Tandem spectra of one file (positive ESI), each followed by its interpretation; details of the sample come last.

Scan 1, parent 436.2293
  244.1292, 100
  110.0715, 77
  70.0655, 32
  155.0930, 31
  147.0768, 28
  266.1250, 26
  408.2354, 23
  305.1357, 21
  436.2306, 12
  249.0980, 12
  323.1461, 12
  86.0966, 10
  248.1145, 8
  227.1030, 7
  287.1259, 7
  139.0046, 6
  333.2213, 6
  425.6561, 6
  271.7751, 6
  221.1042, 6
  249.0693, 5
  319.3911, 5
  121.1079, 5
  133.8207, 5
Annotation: Losses from the precursor: CO to 408.2354. Small ions: 155.0930 C6H11N4O+, 147.0768 C5H11N2O3+, 110.0715 C5H8N3+, 86.0966 C5H12N+, 70.0655 C4H8N+. Often a marker: 110.0715 (histidine immonium), 70.0655 (proline immonium); isomers are possible. tR 134 s.

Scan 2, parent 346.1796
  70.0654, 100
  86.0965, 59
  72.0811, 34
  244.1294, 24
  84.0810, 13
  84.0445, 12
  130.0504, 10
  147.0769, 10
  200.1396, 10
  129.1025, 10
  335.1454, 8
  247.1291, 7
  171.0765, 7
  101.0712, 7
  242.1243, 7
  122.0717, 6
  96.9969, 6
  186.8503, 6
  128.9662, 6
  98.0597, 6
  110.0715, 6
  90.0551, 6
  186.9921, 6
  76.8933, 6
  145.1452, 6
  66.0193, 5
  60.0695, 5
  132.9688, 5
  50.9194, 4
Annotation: Ion C15H28N3O4S+, likely [M+H]+ of C15H27N3O4S; structure open. Confidence 0.80. tR 170 s.

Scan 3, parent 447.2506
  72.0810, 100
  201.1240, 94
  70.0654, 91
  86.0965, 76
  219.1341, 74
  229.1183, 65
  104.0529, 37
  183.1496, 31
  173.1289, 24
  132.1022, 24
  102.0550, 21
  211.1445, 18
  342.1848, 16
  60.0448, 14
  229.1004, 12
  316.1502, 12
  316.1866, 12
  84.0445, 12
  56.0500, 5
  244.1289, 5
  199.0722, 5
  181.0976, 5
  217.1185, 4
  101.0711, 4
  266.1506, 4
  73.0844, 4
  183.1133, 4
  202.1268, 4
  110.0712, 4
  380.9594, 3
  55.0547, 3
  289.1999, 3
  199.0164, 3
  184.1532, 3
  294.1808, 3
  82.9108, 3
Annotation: Small ions: 173.1289 C8H17N2O2+, 132.1022 C6H14NO2+, 102.0550 C4H8NO2+, 86.0965 C5H12N+, 84.0445 C4H6NO+, 72.0810 C4H10N+, 70.0654 C4H8N+, 60.0448 C2H6NO+. Often a marker: 86.0965 (leucine or isoleucine immonium), 70.0654 (proline immonium); isomers are possible. tR 178 s.

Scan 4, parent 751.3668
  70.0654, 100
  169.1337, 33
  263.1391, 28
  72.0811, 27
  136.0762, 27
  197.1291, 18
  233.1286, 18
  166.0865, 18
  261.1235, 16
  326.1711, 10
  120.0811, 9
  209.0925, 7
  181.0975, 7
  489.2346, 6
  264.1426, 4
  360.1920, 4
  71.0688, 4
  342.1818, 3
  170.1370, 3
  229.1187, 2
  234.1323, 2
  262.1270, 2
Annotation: [M+H]+ of C38H50N6O10; a weak lead is CC(C)C(NC(=O)C1CCCN1C(=O)C(N)Cc1ccc(O)cc1)C(=O)NC(CCC(=O)O)C(=O)N1CCCC1C(=O)NC(Cc1ccccc1)C(=O)O or something close to it. Confidence 0.63. tR 270 s.
Structure candidates for C38H50N6O10 [M+H]+, most likely first: CC(C)C(NC(=O)C1CCCN1C(=O)C(N)Cc1ccc(O)cc1)C(=O)NC(CCC(=O)O)C(=O)N1CCCC1C(=O)NC(Cc1ccccc1)C(=O)O: 63%; not listed: 37%

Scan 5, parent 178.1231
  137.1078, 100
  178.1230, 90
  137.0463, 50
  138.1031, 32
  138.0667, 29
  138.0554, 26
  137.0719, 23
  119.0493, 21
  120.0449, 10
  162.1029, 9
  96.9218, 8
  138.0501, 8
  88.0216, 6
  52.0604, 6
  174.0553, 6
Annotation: Losses from the precursor: C3H9N to 119.0493. Tentative composition C11H16NO+. The call may need more than this one scan. Much of the strong signal is not assigned to this ion. tR 416 s.

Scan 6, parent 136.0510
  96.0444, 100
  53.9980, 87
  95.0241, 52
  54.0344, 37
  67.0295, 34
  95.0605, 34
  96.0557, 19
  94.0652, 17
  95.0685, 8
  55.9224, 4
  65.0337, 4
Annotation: Tentative composition C6H6N3O+. Confidence 0.78. tR 418 s.

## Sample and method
Sample origin: Staphylococcus aureus
Instrument: Q Exactive
Preparation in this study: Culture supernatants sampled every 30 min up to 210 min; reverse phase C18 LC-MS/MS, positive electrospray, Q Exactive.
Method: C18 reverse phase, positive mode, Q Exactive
Time: 120 min
Medium: cation-adjusted Mueller-Hinton broth
Material: culture supernatant
Dataset: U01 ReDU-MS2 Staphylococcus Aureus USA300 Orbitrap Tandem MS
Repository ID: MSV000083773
